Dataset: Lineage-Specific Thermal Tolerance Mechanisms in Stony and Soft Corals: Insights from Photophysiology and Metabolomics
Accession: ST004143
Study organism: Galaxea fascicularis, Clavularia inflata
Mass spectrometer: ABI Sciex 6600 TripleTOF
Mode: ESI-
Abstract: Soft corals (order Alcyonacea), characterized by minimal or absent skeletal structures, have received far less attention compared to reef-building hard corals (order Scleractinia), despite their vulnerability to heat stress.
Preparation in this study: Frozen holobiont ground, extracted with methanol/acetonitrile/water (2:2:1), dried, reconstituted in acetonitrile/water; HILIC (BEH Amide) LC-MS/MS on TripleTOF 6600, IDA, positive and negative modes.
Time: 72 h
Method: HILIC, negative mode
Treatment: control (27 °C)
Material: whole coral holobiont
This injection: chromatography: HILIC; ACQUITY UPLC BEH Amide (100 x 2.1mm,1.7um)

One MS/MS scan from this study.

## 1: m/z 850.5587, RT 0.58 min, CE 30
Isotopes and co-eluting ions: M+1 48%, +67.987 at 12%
303.232[0.012] (C20H31O2-)
403.256[0.019]
822.530[0.029] (C45H77NO10P- loss of C2H4)
850.563[1.000] (C47H81NO10P- precursor)
Interpretation: Tentative composition C47H81NO10P-.
